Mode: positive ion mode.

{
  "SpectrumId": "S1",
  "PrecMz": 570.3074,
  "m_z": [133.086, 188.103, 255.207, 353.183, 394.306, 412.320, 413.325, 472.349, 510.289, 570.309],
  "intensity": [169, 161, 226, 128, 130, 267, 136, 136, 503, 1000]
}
The ion is C29H48NO8S+. This scan alone may not settle the call. Observed at 4.0 min.

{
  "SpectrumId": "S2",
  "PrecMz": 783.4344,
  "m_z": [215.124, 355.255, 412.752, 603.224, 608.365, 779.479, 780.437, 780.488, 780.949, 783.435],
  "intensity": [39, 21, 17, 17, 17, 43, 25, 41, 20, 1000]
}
The ion is C35H68NaO17+. This ion alone may not settle the call. Observed at 4.0 min.

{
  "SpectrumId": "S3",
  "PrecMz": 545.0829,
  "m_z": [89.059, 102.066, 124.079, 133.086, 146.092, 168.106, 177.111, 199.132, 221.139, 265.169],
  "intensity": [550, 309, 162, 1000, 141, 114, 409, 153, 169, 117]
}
Small ions: 146.092 C5H12N3O2+, 102.066 C3H8N3O+, 89.059 C4H9O2+. Possible markers: 89.059 (polyethylene glycol unit). Observed at 4.1 min.

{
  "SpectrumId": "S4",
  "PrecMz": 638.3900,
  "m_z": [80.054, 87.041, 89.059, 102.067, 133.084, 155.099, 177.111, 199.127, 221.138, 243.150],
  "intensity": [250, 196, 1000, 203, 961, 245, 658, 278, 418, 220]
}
Small ions: 89.059 C4H9O2+. Possible markers: 89.059 (polyethylene glycol unit). Observed at 4.0 min.

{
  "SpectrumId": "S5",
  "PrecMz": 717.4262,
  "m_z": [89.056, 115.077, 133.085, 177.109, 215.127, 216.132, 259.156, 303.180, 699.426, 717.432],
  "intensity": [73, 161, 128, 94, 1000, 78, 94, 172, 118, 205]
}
Ion C33H65O16+, likely [M+H]+ of C33H64O16; structure open. This scan alone may not settle the call. Confidence 0.89. Observed at 4.0 min.
Ranked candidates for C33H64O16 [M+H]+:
  O=C(O)CCCCCCCC(=O)OCCOCCOCCOCCOCCOCCOCCOCCOCCOCCOCCOCCO (in silico): 0.07
  O=C(CCCCCCCC(=O)OCCOCCOCCOCCOCCOCCO)OCCOCCOCCOCCOCCOCCO (in silico): 0.03
  something else: 0.90

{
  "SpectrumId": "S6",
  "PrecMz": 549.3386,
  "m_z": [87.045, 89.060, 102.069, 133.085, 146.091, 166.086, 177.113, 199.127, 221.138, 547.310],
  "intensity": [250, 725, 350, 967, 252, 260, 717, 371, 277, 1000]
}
Small ions: 166.086 C9H12NO2+, 133.085 C6H13O3+, 89.060 C4H9O2+. Possible markers: 133.085 (polyethylene glycol unit), 89.060 (polyethylene glycol unit). Observed at 4.1 min.

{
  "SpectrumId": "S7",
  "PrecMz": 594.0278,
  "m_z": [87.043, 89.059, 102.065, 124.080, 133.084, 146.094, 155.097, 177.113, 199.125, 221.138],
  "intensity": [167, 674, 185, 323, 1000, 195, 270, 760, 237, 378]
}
Small ions: 102.065 C3H8N3O+, 89.059 C4H9O2+. Possible markers: 89.059 (polyethylene glycol unit). Observed at 4.0 min.

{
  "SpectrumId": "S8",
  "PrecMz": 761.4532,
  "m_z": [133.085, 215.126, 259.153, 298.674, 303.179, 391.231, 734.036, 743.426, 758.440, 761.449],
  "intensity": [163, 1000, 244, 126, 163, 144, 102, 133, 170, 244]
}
Ion C35H69O17+, likely [M+H]+ of C35H68O17; structure open. This scan alone may not settle the call. Confidence 0.87. Observed at 4.0 min.
Ranked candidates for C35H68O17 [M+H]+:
  O=C(O)CCCCCCCC(=O)OCCOCCOCCOCCOCCOCCOCCOCCOCCOCCOCCOCCOCCO (in silico): 0.15
  something else: 0.85

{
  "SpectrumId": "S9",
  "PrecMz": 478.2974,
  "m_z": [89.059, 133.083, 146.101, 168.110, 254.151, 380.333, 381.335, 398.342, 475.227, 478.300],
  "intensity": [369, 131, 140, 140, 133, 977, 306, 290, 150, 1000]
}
Small ions: 89.059 C4H9O2+. Possible markers: 89.059 (polyethylene glycol unit). Observed at 4.0 min.

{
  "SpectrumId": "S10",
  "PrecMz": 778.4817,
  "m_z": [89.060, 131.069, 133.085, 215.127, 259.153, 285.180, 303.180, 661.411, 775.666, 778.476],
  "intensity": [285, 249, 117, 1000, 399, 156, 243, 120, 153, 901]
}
Ion C35H72NO17+, likely [M+NH4]+ of C35H68O17; structure open. This scan alone may not settle the call. Confidence 0.85. Observed at 4.0 min.
Ranked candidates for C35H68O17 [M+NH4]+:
  O=C(O)CCCCCCCC(=O)OCCOCCOCCOCCOCCOCCOCCOCCOCCOCCOCCOCCOCCO (in silico): 0.17
  something else: 0.83

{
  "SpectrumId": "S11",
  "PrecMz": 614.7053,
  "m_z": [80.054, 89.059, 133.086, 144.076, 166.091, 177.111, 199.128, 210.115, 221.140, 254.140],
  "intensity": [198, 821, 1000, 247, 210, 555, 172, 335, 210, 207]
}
Small ions: 144.076 C5H10N3O2+, 89.059 C4H9O2+. Possible markers: 89.059 (polyethylene glycol unit). Observed at 4.0 min.

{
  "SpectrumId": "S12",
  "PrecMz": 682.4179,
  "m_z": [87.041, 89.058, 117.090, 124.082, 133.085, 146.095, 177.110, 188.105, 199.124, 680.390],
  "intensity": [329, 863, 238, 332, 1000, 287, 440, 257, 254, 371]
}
Ion formula probably C29H64NO16+. This spectrum alone may not be enough to confirm it. Observed at 4.0 min.

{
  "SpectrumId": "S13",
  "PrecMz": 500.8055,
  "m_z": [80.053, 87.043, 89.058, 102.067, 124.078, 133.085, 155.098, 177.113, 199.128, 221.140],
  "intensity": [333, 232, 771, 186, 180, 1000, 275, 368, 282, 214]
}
Not annotated. Observed at 4.0 min.

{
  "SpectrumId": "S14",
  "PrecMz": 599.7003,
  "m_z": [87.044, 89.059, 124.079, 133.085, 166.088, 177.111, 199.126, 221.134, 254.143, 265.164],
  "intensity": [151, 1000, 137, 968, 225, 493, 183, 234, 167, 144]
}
Small ions: 133.085 C6H13O3+, 89.059 C4H9O2+, 87.044 C4H7O2+. Possible markers: 133.085 (polyethylene glycol unit), 89.059 (polyethylene glycol unit). Observed at 3.9 min.

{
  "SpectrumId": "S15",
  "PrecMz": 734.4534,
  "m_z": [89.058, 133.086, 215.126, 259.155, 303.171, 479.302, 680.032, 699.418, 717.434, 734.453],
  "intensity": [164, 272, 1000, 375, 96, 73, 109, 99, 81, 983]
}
The ion is C33H68NO16+. This scan alone may not settle the call. Confidence 0.93. Observed at 4.0 min.

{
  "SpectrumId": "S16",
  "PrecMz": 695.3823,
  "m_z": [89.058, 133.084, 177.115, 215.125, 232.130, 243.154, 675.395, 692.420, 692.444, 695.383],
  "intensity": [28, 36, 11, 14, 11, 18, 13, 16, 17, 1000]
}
Ion formula probably C31H60NaO15+. This ion alone may not settle the call. Observed at 4.0 min.

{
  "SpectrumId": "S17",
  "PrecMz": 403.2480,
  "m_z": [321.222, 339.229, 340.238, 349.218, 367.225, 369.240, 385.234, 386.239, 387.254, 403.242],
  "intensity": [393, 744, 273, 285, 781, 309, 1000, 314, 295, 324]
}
Precursor loses 2 H2O to 367.225. [M+H]+ of C24H34O5; a weak lead is Dehydrocholic acid, CC(CCC(=O)O)C1CCC2C3C(=O)CC4CC(=O)CCC4(C)C3CC(=O)C12C or something close to it. Class: Steroids and steroid derivatives. Confidence 0.69. Observed at 4.0 min.
Ranked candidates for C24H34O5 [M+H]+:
  Dehydrocholic acid, CC(CCC(=O)O)C1CCC2C3C(=O)CC4CC(=O)CCC4(C)C3CC(=O)C12C: 0.28
  CC(CCC(=O)O)C1CCC2C3CC(=O)C4CC(=O)CCC4(C)C3CC(=O)C12C: 0.11
  something else: 0.61

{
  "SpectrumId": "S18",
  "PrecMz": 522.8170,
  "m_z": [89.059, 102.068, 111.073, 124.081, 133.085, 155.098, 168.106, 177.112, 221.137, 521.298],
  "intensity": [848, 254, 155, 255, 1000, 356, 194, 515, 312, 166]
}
Small ions: 89.059 C4H9O2+. Possible markers: 89.059 (polyethylene glycol unit). Observed at 4.1 min.

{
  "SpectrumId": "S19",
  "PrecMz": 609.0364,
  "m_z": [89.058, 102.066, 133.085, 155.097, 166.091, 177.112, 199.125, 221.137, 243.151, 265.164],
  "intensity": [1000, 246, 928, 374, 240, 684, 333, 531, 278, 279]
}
Unassigned. Observed at 4.0 min.

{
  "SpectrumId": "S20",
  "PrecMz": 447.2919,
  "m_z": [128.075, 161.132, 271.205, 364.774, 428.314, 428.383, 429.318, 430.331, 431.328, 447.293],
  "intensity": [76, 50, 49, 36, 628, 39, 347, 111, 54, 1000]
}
Ion formula probably C21H44NaO8+. This ion alone may not settle the call. Observed at 4.0 min.

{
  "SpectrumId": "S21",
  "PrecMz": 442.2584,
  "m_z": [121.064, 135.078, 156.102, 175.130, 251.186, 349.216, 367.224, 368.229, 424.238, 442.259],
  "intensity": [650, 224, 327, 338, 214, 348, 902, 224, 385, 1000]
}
Precursor loses C2H5NO2 to 367.224. Assigned ions: 367.224 C24H31O3+, 349.216 C24H29O2+, 156.102 C8H14NO2+, 121.064 C8H9O+. Ion formula probably C26H36NO5+. Observed at 4.1 min.

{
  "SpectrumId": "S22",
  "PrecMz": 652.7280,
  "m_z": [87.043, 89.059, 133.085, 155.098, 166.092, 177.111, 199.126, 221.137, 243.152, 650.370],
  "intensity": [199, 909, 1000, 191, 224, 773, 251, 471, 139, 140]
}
Small ions: 89.059 C4H9O2+. Possible markers: 89.059 (polyethylene glycol unit). Observed at 4.0 min.

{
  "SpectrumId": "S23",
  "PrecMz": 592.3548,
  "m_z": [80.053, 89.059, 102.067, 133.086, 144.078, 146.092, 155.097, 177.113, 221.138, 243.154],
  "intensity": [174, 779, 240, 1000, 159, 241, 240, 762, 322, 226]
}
Small ions: 133.086 C6H13O3+, 89.059 C4H9O2+. Possible markers: 133.086 (polyethylene glycol unit), 89.059 (polyethylene glycol unit). Observed at 3.9 min.

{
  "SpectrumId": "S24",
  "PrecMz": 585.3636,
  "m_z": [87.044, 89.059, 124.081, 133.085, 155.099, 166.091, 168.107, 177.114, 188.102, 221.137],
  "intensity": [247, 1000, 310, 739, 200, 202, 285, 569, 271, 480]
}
Small ions: 89.059 C4H9O2+. Possible markers: 89.059 (polyethylene glycol unit). Observed at 3.9 min.

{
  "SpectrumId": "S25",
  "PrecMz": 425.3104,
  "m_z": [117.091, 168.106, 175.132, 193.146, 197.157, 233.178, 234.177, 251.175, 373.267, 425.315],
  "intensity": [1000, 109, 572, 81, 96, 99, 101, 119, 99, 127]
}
Likely PPG (7), CC(O)COC(C)COC(C)COC(C)COC(C)COC(C)COC(C)CO (C21H44O8, [M+H]+). Confidence 0.83. Observed at 4.1 min.
Ranked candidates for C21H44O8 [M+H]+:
  PPG (7), CC(O)COC(C)COC(C)COC(C)COC(C)COC(C)COC(C)CO: 0.83
  something else: 0.17

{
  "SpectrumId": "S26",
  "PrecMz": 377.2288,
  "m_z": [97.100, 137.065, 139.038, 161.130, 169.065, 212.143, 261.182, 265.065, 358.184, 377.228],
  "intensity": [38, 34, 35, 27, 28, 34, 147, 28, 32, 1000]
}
Ion formula probably C20H34NaO5+. Observed at 4.0 min.

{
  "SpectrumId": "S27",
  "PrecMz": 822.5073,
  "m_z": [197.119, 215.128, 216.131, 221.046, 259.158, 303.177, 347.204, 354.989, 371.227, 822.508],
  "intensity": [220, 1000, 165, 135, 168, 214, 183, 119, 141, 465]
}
Ion formula probably C37H76NO18+. This scan alone may not settle the call. Observed at 4.1 min.

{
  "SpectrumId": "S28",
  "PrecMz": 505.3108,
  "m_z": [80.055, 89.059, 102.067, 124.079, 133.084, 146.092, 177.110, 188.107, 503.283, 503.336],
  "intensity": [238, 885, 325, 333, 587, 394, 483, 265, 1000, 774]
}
Small ions: 89.059 C4H9O2+. Possible markers: 89.059 (polyethylene glycol unit). Observed at 4.0 min.

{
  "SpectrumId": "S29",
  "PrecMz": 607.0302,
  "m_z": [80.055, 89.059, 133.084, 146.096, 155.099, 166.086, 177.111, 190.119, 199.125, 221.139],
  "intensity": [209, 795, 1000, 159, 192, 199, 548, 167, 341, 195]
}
Small ions: 166.086 C9H12NO2+, 146.096 C10H12N+, 89.059 C4H9O2+. Possible markers: 89.059 (polyethylene glycol unit). Observed at 3.9 min.

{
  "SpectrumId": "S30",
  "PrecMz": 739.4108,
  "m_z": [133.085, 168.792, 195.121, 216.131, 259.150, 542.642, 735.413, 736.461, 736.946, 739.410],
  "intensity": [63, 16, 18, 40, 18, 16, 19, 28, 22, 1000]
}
Small ions: 133.085 C6H13O3+. Possible markers: 133.085 (polyethylene glycol unit). Observed at 4.0 min.

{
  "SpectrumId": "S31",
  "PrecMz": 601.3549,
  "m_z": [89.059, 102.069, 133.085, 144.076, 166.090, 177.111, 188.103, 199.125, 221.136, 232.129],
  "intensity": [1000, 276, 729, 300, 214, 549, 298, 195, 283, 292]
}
Ion formula probably C38H49O6+. This scan alone may not settle the call. Observed at 3.9 min.

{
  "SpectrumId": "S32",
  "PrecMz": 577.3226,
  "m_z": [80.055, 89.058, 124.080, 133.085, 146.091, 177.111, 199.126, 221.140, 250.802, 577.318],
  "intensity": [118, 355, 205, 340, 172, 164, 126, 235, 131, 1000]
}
Ion formula probably C28H49O12+. This scan alone may not settle the call. Observed at 4.1 min.

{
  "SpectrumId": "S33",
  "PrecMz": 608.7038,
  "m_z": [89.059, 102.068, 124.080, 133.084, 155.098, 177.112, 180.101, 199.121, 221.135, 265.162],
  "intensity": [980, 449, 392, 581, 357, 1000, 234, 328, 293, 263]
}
Small ions: 89.059 C4H9O2+. Possible markers: 89.059 (polyethylene glycol unit). Observed at 4.0 min.

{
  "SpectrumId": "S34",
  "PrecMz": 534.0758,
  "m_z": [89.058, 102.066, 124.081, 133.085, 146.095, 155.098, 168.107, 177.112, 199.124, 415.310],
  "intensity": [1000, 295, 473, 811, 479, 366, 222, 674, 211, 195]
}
Small ions: 102.066 C3H8N3O+. Observed at 4.1 min.

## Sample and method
Sample origin: Homo sapiens
Mass spectrometer: maXis
Study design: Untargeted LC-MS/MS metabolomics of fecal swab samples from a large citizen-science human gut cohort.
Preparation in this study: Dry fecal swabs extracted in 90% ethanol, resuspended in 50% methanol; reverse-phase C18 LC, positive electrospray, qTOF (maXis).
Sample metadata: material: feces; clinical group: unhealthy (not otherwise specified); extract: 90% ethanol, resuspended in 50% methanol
Data set: AmericanGut3K dataset
Keywords: Fecal
